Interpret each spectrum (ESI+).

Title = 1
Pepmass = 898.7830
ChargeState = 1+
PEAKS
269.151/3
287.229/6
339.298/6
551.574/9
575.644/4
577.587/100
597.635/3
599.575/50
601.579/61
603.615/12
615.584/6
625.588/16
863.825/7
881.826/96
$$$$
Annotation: Ion formula probably C57H104NO6+. Retention 1673 s.

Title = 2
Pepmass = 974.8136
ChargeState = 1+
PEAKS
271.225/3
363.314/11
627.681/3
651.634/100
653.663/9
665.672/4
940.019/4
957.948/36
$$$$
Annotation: Ion formula probably C63H108NO6+. Retention 1673 s.

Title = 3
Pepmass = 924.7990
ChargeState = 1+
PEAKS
287.298/5
339.407/3
577.651/22
579.729/4
591.730/4
601.627/5 C42H81O+
603.644/100 C42H83O+
605.665/11
613.686/4
623.618/4
625.610/28 C40H81O4+
627.650/11
629.658/5 C44H85O+
637.603/3
651.663/5 C43H87O3+
889.935/5
907.094/7
907.926/69
$$$$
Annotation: The ion is C59H106NO6+. This scan alone may not settle the call. Retention 1675 s.

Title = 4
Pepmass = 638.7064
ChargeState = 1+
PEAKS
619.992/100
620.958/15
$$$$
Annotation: Reads as inorganic or metal-containing ion. This scan alone may not settle the call. Retention 1675 s.

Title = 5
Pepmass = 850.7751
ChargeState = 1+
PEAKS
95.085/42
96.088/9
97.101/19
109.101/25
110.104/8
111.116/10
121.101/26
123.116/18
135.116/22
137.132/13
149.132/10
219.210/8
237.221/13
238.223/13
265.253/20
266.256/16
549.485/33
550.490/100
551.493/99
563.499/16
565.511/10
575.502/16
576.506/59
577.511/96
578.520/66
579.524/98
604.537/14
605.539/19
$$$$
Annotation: The ion is C53H102NO6+. What was isolated is the M+2 isotope of that ion. Retention 1675 s.

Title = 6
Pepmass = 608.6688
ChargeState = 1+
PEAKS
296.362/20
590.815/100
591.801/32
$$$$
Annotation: Reads as inorganic or metal-containing ion. This scan alone may not settle the call. Retention 1675 s.

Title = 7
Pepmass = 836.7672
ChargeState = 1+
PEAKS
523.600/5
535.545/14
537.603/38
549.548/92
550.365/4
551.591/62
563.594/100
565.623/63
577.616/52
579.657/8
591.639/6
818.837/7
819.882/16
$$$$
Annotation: The ion is C52H102NO6+. This scan alone may not settle the call. Retention 1677 s.

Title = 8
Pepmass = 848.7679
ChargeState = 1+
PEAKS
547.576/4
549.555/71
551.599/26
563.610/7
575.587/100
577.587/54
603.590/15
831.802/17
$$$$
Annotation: Ion formula probably C53H102NO6+. This scan alone may not settle the call. Retention 1678 s.

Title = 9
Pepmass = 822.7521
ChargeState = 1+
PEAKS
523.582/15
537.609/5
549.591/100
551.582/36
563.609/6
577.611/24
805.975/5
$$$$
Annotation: The ion is C51H100NO6+. This scan alone may not settle the call. Retention 1680 s.

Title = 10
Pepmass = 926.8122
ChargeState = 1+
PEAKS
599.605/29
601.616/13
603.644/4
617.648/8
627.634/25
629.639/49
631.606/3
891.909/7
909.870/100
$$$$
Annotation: Ion formula probably C59H108NO6+. This scan alone may not settle the call. Retention 1681 s.

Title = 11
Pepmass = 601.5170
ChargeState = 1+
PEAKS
93.069/16 C7H9+
95.085/65 C7H11+
97.101/22 C7H13+
107.085/17 C8H11+
109.101/45 C8H13+
111.116/11 C8H15+
119.085/6 C9H11+
121.101/37 C9H13+
123.117/27 C9H15+
133.101/11 C10H13+
135.117/37 C10H15+
137.132/14 C10H17+
147.117/9 C11H15+
149.132/22 C11H17+
151.148/9 C11H19+
153.127/6 C10H17O+
161.132/10 C12H17+
163.148/12 C12H19+
165.163/6 C12H21+
175.148/9 C13H19+
177.164/5 C13H21+
245.226/8 C18H29+
247.242/10 C18H31+
263.237/26 C18H31O+
265.252/19 C18H33O+
527.482/6 C36H63O2+ (C3H6O2 lost)
545.492/9 C36H65O3+ (C3H4O lost)
601.518/100 precursor
$$$$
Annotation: Ion formula probably C39H69O4+. Retention 1681 s.

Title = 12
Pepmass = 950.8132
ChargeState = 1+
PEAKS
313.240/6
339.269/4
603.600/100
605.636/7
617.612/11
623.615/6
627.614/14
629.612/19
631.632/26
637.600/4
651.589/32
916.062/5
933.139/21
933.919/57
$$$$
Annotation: Ion formula probably C61H108NO6+. Retention 1682 s.

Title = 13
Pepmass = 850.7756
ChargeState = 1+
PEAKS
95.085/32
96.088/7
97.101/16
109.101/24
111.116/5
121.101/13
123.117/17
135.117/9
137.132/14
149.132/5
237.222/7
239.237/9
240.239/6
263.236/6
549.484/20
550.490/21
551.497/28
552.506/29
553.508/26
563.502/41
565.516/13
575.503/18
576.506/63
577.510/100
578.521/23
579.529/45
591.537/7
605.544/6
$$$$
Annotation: The ion is C53H102NO6+. What was isolated is the M+2 isotope of that ion. Retention 1684 s.

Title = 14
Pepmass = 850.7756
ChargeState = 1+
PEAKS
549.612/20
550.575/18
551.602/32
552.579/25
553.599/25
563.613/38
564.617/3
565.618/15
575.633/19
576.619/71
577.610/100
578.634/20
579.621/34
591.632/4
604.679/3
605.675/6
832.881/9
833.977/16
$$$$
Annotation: Ion formula probably C53H102NO6+. What was isolated is the M+2 isotope of that ion. Retention 1684 s.

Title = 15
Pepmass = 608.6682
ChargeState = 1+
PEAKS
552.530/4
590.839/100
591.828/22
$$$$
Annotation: Ion formula probably C41H86NO+. This scan alone may not settle the call. Retention 1684 s.

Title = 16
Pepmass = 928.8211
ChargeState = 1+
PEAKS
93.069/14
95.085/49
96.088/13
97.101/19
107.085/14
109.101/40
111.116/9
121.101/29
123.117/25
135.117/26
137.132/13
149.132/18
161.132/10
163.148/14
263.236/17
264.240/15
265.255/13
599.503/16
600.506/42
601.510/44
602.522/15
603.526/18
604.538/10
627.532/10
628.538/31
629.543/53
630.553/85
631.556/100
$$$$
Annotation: The ion is C59H108NO6+. What was isolated is the M+2 isotope of that ion. Retention 1684 s.

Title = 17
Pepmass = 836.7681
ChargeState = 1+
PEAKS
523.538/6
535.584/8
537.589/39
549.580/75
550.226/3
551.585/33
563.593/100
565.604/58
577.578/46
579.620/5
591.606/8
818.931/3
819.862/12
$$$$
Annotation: The ion is C52H102NO6+. This scan alone may not settle the call. Retention 1686 s.

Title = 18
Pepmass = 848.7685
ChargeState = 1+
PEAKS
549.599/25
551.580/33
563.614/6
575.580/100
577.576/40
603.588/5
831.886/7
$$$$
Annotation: Ion formula probably C53H102NO6+. This scan alone may not settle the call. Retention 1688 s.

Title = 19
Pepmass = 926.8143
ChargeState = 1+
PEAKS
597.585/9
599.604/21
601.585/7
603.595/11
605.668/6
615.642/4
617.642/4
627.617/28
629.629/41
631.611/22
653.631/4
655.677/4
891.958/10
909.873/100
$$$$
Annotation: Ion formula probably C59H108NO6+. Retention 1690 s.

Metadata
Source given for the study: soil microbial community
Instrument: LTQ Orbitrap Velos Pro
Study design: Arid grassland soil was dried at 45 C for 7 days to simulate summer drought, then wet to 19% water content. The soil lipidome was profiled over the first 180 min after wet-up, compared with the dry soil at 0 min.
Sample: time: 20 min after wet-up; material: arid grassland soil; method: LC-MS/MS positive mode, reversed-phase lipidomics; treatment: rewetting with water to 19% gravimetric water
Dataset: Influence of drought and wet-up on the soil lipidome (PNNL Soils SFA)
